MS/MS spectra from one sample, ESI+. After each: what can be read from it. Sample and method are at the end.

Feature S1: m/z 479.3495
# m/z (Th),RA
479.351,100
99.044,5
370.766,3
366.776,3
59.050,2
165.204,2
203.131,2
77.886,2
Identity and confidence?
Tentatively Betulinic Acid, C=C(C)C1CCC2(C(=O)O)CCC3(C)C(CCC4C5(C)CCC(O)C(C)(C)C5CCC43C)C12 (C30H48O3, [M+Na]+). It comes off at 980 s.

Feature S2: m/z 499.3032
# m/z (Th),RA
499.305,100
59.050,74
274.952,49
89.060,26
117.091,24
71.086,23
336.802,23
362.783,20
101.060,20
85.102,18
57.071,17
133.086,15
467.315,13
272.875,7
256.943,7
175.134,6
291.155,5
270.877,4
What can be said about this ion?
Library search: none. Formula: undetermined. Small ions: 133.086 C6H13O3+, 117.091 C6H13O2+, 101.060 C5H9O2+, 89.060 C4H9O2+, 85.102 C6H13+, 71.086 C5H11+. It comes off at 983 s.

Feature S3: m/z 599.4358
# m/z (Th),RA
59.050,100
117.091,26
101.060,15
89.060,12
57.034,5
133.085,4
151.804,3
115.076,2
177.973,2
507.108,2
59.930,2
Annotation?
[M+H]+ of C30H62O11; a weak lead is CC(O)COC(C)COC(C)COC(C)COC(C)COCC(C)OCC(C)OCC(C)OCC(C)OCC(C)O or something close to it. (p = 0.52). It comes off at 983 s.
Candidates for C30H62O11 [M+H]+, with the chance of each: PPG (10), CC(O)COC(C)COC(C)COC(C)COC(C)COC(C)COC(C)COC(C)COC(C)COC(C)CO, p=0.30 | CC(O)COC(C)COC(C)COC(C)COC(C)COCC(C)OCC(C)OCC(C)OCC(C)OCC(C)O, p=0.13 | not listed, p=0.57
Fragment ions: 57.034 C3H5O+ | 59.050 C3H7O+ | 89.060 C4H9O2+ | 101.060 C5H9O2+ | 117.091 C6H13O2+

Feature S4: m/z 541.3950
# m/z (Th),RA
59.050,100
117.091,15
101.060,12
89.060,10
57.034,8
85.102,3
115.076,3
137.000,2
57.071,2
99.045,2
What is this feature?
Likely PPG (9), CC(O)COC(C)COC(C)COC(C)COC(C)COC(C)COC(C)COC(C)COC(C)CO (C27H56O10, [M+H]+). (p = 0.70). It comes off at 983 s.
Candidates for C27H56O10 [M+H]+, with the chance of each: PPG (9), CC(O)COC(C)COC(C)COC(C)COC(C)COC(C)COC(C)COC(C)COC(C)CO, p=0.70 | not listed, p=0.30
Fragment ions: 57.034 C3H5O+ | 59.050 C3H7O+ | 89.060 C4H9O2+ (piece *COC(C)CO) | 101.060 C5H9O2+ | 117.091 C6H13O2+

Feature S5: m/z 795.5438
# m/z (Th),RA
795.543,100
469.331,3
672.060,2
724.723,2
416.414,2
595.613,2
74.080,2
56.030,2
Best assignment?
Tentative composition C39H80NaO14+. Another ion of the same compound would help confirm this. It comes off at 984 s.

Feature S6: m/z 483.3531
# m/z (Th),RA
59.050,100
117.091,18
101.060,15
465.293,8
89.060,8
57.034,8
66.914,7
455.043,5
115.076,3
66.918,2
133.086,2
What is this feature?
Tentatively PPG (8), CC(O)COC(C)COC(C)COC(C)COC(C)COC(C)COC(C)COC(C)CO (C24H50O9, [M+H]+). (p = 0.57). It comes off at 986 s.
Candidates for C24H50O9 [M+H]+, with the chance of each: PPG (8), CC(O)COC(C)COC(C)COC(C)COC(C)COC(C)COC(C)COC(C)CO, p=0.57 | not listed, p=0.43
Fragment ions: 57.034 C3H5O+ | 59.050 C3H7O+ | 89.060 C4H9O2+ | 101.060 C5H9O2+ | 117.091 C6H13O2+

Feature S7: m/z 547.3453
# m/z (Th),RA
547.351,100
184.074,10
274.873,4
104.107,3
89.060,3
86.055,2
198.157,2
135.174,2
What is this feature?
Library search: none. Formula: undetermined. Small ions: 104.107 C5H14NO+, 89.060 C4H9O2+. It comes off at 987 s.

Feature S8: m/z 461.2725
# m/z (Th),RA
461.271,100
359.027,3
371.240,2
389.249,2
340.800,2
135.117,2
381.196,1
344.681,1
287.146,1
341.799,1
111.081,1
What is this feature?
Likely siloxane background ion. This scan alone may not settle the call. (p = 0.93). It comes off at 988 s.

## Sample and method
Organism or sample type: Bathymodiolus azoricus
Mass spectrometer: Q Exactive
Preparation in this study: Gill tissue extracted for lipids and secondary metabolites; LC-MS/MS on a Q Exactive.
Material: gill tissue
Study: Bathymodiolus comp
Keywords: metabolomics
